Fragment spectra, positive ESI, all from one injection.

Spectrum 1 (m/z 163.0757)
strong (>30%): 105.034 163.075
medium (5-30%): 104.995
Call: The ion is C10H11O2+. A better scan would help confirm this. It comes off at 2.6 min.
Ranked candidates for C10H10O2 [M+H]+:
  Benzoylacetone, CC(=O)CC(=O)c1ccccc1, p=0.26
  Allyl benzoate, C=CCOC(=O)c1ccccc1, p=0.13
  cyclopropyl benzoate, O=C(OC1CC1)c1ccccc1, p=0.03
  other, p=0.58
Assigned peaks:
  m/z 105.034 C7H5O+ (C3H6O lost)
  m/z 163.075 C10H11O2+ precursor

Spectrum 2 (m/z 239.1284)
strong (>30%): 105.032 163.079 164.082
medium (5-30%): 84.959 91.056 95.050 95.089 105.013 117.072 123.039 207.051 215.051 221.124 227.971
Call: The ion is C13H19O4+. A better scan would help confirm this. Some main peaks are unassigned, so the spectrum may be mixed. It comes off at 2.7 min.

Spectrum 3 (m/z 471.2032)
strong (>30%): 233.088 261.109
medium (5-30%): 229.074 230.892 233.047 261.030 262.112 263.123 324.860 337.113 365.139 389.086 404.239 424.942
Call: Ion formula probably C24H32NaO8+. A better scan would help confirm this. It comes off at 2.7 min.
Assigned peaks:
  m/z 233.047 C12H9O5+
  m/z 261.109 C13H18NaO4+
  m/z 263.123 C13H20NaO4+

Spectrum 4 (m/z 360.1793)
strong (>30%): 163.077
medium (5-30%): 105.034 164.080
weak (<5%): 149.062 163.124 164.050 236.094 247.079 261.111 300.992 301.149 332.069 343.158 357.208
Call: The ion is C20H26NO5+. A better scan would help confirm this. Some main peaks are unassigned, so the spectrum may be mixed. It comes off at 2.7 min.

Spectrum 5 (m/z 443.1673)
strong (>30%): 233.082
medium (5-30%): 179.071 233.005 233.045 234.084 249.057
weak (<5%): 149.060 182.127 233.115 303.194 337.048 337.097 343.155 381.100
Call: The ion is C22H28NaO8+. A better scan would help confirm this. It comes off at 2.7 min.
Assigned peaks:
  m/z 149.060 C9H9O2+
  m/z 179.071 C10H11O3+
  m/z 233.005 C9H6NaO6+
  m/z 233.045 C12H9O5+
  m/z 233.082 C13H13O4+
  m/z 249.057 C7H14NaO8+

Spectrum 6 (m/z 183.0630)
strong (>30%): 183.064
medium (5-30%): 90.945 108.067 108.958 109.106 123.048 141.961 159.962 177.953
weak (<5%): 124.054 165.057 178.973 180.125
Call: Ion formula probably C9H11O4+. A better scan would help confirm this. It comes off at 2.8 min.

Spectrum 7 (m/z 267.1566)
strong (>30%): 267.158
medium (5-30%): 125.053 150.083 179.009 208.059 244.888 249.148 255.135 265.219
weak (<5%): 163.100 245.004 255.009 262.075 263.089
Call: Ion formula probably C15H23O4+. A better scan would help confirm this. It comes off at 2.8 min.

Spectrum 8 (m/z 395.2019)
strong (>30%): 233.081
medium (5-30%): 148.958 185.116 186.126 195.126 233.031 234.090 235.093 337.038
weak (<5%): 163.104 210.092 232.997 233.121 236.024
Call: Ion formula probably C19H32NaO7+. Another ion of the same compound would help confirm this. It comes off at 2.9 min.
Assigned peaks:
  m/z 233.081 C11H14NaO4+
  m/z 235.093 C11H16NaO4+

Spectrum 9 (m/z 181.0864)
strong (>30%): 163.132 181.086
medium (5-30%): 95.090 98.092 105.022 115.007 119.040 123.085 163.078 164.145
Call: Not annotated. It comes off at 3.1 min.

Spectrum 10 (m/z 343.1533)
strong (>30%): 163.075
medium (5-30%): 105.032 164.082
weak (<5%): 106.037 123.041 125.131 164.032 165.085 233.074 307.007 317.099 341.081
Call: Tentatively Di(propylene glycol) dibenzoate, CC(COCC(C)OC(=O)c1ccccc1)OC(=O)c1ccccc1 (C20H22O5, [M+H]+). A better scan would help confirm this. It comes off at 3.1 min.
Ranked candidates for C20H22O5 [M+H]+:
  Di(propylene glycol) dibenzoate, CC(COCC(C)OC(=O)c1ccccc1)OC(=O)c1ccccc1, p=0.56
  2-(2-benzoyloxypropoxy)propyl benzoate, CC(COC(=O)c1ccccc1)OCC(C)OC(=O)c1ccccc1, p=0.07
  3-(3-benzoyloxypropoxy)propyl benzoate, O=C(OCCCOCCCOC(=O)c1ccccc1)c1ccccc1, p=0.05
  other, p=0.32
Assigned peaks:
  m/z 163.075 C10H11O2+

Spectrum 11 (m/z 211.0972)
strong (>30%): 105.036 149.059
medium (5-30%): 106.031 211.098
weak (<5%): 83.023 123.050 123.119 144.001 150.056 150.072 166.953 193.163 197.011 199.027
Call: Likely 2-(2-Hydroxyethoxy)ethyl benzoate, O=C(OCCOCCO)c1ccccc1 (C11H14O4, [M+H]+). A better scan would help confirm this. It comes off at 3.2 min.
Ranked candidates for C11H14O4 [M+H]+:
  2-(2-Hydroxyethoxy)ethyl benzoate, O=C(OCCOCCO)c1ccccc1, p=0.76
  other, p=0.24
Assigned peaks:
  m/z 149.059 C9H9O2+ (*CCOC(=O)c1ccccc1)
  m/z 211.098 C11H15O4+ precursor

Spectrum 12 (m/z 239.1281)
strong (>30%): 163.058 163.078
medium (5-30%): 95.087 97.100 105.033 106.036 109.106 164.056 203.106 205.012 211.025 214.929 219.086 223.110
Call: The ion is C13H19O4+. A better scan would help confirm this. Some main peaks are unassigned, so the spectrum may be mixed. It comes off at 3.2 min.

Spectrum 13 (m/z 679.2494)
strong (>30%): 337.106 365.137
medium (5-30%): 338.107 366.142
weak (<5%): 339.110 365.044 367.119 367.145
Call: Formula candidates: C40H39O10+ 0.13. It comes off at 3.2 min.

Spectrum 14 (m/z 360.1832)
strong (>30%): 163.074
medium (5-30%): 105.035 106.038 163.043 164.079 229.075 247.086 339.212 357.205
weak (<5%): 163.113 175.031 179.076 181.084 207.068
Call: [M+NH4]+ of C20H22O5; probably Di(propylene glycol) dibenzoate, CC(COCC(C)OC(=O)c1ccccc1)OC(=O)c1ccccc1 or a near isomer. Class: Benzene and substituted derivatives. A better scan would help confirm this. It comes off at 3.2 min.
Ranked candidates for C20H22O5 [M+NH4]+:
  Di(propylene glycol) dibenzoate, CC(COCC(C)OC(=O)c1ccccc1)OC(=O)c1ccccc1, p=0.42
  2-(2-benzoyloxypropoxy)propyl benzoate, CC(COC(=O)c1ccccc1)OCC(C)OC(=O)c1ccccc1, p=0.17
  2-(1-benzoyloxypropan-2-yloxy)propyl benzoate, CC(COC(=O)c1ccccc1)OC(C)COC(=O)c1ccccc1, p=0.09
  3-(3-benzoyloxypropoxy)propyl benzoate, O=C(OCCCOCCCOC(=O)c1ccccc1)c1ccccc1, p=0.07
  other, p=0.25
Assigned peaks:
  m/z 105.035 C7H5O+
  m/z 163.074 C10H11O2+

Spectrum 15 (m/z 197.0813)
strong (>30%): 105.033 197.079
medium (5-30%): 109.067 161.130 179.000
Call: Ion formula probably C10H13O4+. It comes off at 3.3 min.
Ranked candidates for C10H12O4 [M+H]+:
  2,3-dihydroxypropyl benzoate, O=C(OCC(O)CO)c1ccccc1, p=0.16
  methyl (E)-3-(4-methoxy-3-oxocyclopenten-1-yl)prop-2-enoate, COC(=O)C=CC1=CC(=O)C(OC)C1, p=0.04
  other, p=0.80
Assigned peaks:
  m/z 105.033 C7H5O+ (C3H8O3 lost)
  m/z 197.079 C10H13O4+ precursor

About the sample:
Acquired on: maXis
Method: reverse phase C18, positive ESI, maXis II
Run type: blank
Project: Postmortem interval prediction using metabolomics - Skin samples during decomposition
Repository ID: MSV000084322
